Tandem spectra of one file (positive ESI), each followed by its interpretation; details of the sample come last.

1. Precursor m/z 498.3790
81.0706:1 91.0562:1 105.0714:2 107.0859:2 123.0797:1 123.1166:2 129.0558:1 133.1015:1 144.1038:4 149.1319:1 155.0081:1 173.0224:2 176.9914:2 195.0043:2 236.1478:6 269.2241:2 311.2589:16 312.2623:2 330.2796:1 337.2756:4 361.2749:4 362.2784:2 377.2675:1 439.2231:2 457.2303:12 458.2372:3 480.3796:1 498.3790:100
Best ion formula, uncertain: C28H52NO6+. RT = 378 s

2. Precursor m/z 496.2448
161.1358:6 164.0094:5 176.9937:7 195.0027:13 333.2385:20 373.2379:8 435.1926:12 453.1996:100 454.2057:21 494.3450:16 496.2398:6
Ion formula C23H40NNaO7P+; adduct and structure open. Another ion of the same compound would help confirm this. RT = 354 s

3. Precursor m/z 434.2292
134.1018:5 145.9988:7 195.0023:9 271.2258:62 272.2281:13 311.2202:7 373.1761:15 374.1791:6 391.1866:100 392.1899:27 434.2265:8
Probably LPE 13:0, C18H38NO7P, as [M+Na]+. Estimated probability 0.81. RT = 340 s

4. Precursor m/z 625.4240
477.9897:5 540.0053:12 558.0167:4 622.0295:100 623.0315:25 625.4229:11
Best ion formula, uncertain: C40H58NaO4+. Another ion of the same compound would help confirm this. Some main peaks are unassigned, so the spectrum may be mixed. RT = 545 s

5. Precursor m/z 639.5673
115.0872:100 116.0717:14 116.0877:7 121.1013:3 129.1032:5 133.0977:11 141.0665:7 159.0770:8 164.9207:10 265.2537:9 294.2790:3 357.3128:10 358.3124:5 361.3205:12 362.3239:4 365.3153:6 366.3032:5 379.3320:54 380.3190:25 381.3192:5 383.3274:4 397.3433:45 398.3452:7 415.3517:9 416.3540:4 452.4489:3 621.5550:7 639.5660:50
Likely formula C38H74N2O5 ([M+H]+, ion C38H75N2O5+). Likely class: Carboxylic acids and derivatives. Estimated probability 0.97. RT = 524 s.
Ranked candidates for C38H74N2O5 [M+H]+: CCCCCCCCCCCCCCC(=O)OC(CCCCCCCCC)CCCCCCCC(=O)NC(CCCN)C(=O)O, p=0.10; CCCCCCCCCCCCCCCC(=O)OC(CCCCCCCCCCCCCC)CC(=O)NC(CCCN)C(=O)O, p=0.04; CCCCCCCCCCCCCCCC(CC(=O)NC(CCCN)C(=O)O)OC(=O)CCCCCCCCCCCC(C)C (in silico), p=0.04; other, p=0.82

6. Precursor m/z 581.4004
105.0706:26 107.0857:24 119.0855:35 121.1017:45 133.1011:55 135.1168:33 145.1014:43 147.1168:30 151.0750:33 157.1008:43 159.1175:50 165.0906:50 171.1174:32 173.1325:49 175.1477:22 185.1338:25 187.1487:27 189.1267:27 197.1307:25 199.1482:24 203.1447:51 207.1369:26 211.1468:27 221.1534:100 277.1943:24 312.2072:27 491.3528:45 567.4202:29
Likely formula C40H52O3 ([M+H]+, ion C40H53O3+). Likely class: Prenol lipids. Estimated probability 0.75. RT = 413 s

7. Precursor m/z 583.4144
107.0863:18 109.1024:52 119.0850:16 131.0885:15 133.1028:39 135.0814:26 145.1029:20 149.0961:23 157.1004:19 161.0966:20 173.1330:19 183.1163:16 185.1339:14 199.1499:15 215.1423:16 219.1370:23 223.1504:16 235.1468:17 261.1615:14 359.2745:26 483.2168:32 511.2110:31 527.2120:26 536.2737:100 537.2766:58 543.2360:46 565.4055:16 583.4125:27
Neutral losses: H2O to 565.4055. Small ions: 173.1330 C13H17+, 149.0961 C10H13O+, 107.0863 C8H11+. No formula scored well. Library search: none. RT = 457 s

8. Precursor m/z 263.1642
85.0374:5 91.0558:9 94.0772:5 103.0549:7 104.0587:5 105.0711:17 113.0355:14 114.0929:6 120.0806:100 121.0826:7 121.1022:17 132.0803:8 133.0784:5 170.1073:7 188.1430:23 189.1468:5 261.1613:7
Small ions: 103.0549 C8H7+. No formula scored well. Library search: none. RT = 280 s

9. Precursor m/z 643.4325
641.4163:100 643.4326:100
Candidate ion formulas, none certain: C37H59N2O7+ 0.79. Top candidate: [M+H]+ of C37H58N2O7. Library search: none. RT = 465 s

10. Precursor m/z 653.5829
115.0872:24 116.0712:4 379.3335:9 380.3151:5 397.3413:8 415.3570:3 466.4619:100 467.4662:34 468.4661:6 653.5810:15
[M+H]+ of C39H76N2O5; a weak lead is CCCCCCCCCCCCCCCC(=O)OC(CCCCCCCCC)CCCCCCCC(=O)NC(CCCN)C(=O)O or something close to it. Estimated probability 0.52. RT = 546 s.
Ranked candidates for C39H76N2O5 [M+H]+: CCCCCCCCCCCCCCCC(=O)OC(CCCCCCCCC)CCCCCCCC(=O)NC(CCCN)C(=O)O, p=0.25; CCCCCCCCCCCCCCCC(=O)OC(CCCCCCCCCCCCCCC)CC(=O)NC(CCCN)C(=O)O, p=0.16; other, p=0.59

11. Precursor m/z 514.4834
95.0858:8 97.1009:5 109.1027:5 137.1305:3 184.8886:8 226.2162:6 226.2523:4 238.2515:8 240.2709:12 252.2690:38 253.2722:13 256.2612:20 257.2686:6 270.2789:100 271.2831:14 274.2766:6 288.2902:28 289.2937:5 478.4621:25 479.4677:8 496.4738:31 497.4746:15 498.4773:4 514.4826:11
Neutral losses: H2O to 496.4738, 2 H2O to 478.4621. Likely formula C31H63NO4 ([M+H]+, ion C31H64NO4+). Likely class: Sphingolipids. Estimated probability 0.97. RT = 572 s

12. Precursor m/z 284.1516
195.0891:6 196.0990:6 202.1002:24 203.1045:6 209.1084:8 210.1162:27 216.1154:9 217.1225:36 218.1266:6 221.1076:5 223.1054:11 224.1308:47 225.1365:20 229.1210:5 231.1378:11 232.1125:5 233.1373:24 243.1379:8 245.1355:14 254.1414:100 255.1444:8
Neutral losses: CH2O to 254.1414, C2H4O2 to 224.1308. No formula scored well. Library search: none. RT = 449 s

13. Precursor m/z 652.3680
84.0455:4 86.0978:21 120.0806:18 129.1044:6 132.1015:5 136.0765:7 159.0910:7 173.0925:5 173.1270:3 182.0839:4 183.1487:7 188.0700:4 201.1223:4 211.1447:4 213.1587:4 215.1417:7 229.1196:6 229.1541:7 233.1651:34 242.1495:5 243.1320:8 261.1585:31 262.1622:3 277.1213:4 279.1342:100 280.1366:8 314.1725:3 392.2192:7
Small ions: 173.0925 C7H13N2O3+, 136.0765 C8H10NO+, 120.0806 C8H10N+. No formula scored well. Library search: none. RT = 263 s

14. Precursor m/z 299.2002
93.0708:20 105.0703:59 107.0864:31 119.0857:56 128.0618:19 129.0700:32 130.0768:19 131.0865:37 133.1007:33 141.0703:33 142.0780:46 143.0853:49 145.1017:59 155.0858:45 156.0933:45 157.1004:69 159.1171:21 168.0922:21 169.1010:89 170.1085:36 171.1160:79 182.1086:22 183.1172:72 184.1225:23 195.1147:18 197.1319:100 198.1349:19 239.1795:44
Neutral losses: C2H4O2 to 239.1795. Ion formula C20H27O2+; adduct and structure open. Estimated probability 0.94. RT = 315 s

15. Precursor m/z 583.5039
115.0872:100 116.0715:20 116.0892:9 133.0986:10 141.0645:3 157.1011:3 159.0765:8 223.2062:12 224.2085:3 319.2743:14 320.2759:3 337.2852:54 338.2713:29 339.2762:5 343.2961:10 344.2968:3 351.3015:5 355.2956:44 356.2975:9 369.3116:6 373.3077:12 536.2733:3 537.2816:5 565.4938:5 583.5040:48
Likely formula C34H66N2O5 ([M+H]+, ion C34H67N2O5+). Likely class: Carboxylic acids and derivatives. Estimated probability 0.95. RT = 471 s.
Ranked candidates for C34H66N2O5 [M+H]+: CCCCCCCCCCCCCC(=O)OC(CCCCCCCCCCCC)CC(=O)NC(CCCN)C(=O)O (in silico), p=0.08; 5-amino-2-(8-tridecanoyloxyhexadecanoylamino)pentanoic acid, CCCCCCCCCCCCC(=O)OC(CCCCCCCC)CCCCCCC(=O)NC(CCCN)C(=O)O, p=0.04; 5-amino-2-(9-dodecanoyloxyheptadecanoylamino)pentanoic acid, CCCCCCCCCCCC(=O)OC(CCCCCCCC)CCCCCCCC(=O)NC(CCCN)C(=O)O, p=0.04; other, p=0.84

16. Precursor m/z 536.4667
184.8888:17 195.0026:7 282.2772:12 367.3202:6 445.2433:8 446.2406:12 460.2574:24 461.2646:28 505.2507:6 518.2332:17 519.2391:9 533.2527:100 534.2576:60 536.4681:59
Ion formula C31H63NNaO4+; adduct and structure open. Another ion of the same compound would help confirm this. Some main peaks are unassigned, so the spectrum may be mixed. RT = 573 s

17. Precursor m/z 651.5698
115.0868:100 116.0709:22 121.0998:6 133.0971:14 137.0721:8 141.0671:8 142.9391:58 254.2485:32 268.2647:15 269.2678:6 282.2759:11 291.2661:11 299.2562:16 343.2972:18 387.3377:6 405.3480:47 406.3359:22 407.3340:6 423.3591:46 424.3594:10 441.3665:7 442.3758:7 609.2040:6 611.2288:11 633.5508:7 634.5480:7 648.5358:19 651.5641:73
Small ions: 133.0971 C5H13N2O2+, 116.0709 C5H10NO2+, 115.0868 C5H11N2O+. No formula scored well. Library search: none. RT = 518 s

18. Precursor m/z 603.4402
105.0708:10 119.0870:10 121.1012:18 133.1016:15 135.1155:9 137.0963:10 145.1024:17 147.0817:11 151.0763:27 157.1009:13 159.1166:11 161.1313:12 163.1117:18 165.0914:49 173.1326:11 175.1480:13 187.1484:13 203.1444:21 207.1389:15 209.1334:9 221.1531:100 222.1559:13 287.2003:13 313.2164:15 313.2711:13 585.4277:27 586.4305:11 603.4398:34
Best ion formula, uncertain: C40H59O4+. Estimated probability 0.89. RT = 540 s

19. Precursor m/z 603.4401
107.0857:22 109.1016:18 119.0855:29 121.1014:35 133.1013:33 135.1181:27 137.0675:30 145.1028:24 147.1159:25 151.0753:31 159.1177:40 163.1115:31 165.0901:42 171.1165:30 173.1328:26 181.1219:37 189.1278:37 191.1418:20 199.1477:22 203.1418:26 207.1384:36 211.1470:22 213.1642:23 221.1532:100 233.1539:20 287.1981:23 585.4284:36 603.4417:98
Best ion formula, uncertain: C40H59O4+. Estimated probability 0.80. RT = 477 s

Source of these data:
Organism: Kyphosus hawaiiensis
Acquired on: maXis
Preparation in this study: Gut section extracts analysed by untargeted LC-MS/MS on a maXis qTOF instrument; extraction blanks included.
Treatment: Sargassum diet
Material: hindgut
Setting: farmed
Title: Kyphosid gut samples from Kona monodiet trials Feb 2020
